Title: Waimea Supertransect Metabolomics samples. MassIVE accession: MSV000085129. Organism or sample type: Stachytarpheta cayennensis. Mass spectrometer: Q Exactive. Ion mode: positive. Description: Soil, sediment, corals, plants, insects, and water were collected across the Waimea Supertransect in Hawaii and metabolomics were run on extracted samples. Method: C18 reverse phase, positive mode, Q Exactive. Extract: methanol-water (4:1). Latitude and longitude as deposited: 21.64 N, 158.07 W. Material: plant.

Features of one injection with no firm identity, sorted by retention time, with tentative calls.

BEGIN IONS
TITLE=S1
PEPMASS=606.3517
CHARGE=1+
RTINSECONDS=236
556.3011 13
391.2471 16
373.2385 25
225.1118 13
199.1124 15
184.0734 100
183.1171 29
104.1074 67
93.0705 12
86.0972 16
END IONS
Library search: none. Formula candidates: C28H53N3O9P+ 0.11. Low-mass fragments fit 104.1074 C5H14NO+, 93.0705 C7H9+, 86.0972 C5H12N+. Possible markers: 104.1074 (choline).

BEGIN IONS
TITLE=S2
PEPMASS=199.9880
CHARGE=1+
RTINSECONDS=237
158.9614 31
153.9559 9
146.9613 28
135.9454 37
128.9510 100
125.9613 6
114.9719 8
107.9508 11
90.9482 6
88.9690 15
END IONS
Reads as inorganic or metal-containing ion. Confidence 0.80.

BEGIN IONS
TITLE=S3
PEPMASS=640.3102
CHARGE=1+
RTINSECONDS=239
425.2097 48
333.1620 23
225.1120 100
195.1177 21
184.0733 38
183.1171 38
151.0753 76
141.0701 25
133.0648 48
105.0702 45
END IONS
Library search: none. Formula: undetermined. Low-mass fragments fit 141.0701 C11H9+, 105.0702 C8H9+.

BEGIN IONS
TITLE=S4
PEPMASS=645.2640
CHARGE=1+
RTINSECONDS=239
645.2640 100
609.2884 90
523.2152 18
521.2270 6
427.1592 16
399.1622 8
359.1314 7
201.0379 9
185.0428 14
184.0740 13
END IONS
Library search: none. Formula: undetermined. Mass differences fit HCl to 609.2884.

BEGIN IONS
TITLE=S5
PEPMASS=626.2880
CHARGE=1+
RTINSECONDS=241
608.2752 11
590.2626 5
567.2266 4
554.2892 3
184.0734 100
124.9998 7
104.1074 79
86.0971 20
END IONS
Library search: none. Formula candidates: C34H42F2N3O4S+ 0.50; C33H41FN3O8+ 0.50. Low-mass fragments fit 104.1074 C5H14NO+, 86.0971 C5H12N+. Possible markers: 104.1074 (choline).

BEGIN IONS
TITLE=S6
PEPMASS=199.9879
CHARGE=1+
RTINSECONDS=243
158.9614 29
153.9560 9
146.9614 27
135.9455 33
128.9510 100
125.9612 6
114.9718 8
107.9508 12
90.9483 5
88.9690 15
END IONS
Reads as inorganic or metal-containing ion. Confidence 0.80.

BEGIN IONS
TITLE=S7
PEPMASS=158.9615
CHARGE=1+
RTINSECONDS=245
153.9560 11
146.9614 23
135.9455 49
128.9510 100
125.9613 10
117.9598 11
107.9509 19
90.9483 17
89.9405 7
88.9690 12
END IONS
Reads as inorganic or metal-containing ion. Confidence 0.80.

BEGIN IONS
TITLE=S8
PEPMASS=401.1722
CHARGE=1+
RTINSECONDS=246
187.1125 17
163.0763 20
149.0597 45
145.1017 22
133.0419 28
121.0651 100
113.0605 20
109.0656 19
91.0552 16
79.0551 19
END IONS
Tentative composition C20H30ClO6+. This ion alone may not settle the call. Confidence 0.69.

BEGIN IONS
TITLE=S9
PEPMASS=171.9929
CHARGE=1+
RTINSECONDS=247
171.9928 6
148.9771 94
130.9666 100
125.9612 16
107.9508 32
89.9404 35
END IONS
Reads as inorganic or metal-containing ion. Confidence 0.80.

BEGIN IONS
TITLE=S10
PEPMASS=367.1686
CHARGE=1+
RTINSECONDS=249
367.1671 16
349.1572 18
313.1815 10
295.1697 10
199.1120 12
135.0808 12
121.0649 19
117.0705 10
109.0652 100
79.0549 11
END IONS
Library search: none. Formula candidates: C26H23O2+ 0.66; C18H27N2O4S+ 0.30. Low-mass fragments fit 135.0808 C9H11O+, 121.0649 C8H9O+, 117.0705 C9H9+, 109.0652 C7H9O+, 79.0549 C6H7+.

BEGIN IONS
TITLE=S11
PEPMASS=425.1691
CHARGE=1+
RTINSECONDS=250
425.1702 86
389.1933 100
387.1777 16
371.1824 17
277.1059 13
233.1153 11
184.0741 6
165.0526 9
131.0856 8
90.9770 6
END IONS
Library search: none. Formula: undetermined. Mass differences fit HCl to 389.1933. Low-mass fragments fit 131.0856 C10H11+.

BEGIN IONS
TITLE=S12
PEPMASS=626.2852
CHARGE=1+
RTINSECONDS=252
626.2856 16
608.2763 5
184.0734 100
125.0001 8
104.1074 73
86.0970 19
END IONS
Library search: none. Formula: undetermined. Low-mass fragments fit 104.1074 C5H14NO+, 86.0970 C5H12N+. Possible markers: 104.1074 (choline).

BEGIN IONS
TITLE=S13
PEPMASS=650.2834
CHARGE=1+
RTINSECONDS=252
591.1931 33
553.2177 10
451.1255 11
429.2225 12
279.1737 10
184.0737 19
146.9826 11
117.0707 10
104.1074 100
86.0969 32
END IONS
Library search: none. Formula: undetermined. Low-mass fragments fit 117.0707 C9H9+, 104.1074 C5H14NO+, 86.0969 C5H12N+. Possible markers: 104.1074 (choline).

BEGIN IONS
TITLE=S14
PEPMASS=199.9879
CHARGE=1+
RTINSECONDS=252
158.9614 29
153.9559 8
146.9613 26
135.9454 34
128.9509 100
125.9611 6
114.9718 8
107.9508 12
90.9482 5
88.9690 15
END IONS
Reads as inorganic or metal-containing ion. Confidence 0.80.

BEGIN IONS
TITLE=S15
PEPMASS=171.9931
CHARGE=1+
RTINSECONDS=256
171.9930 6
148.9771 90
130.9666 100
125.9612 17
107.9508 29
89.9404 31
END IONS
Reads as inorganic or metal-containing ion. Confidence 0.80.
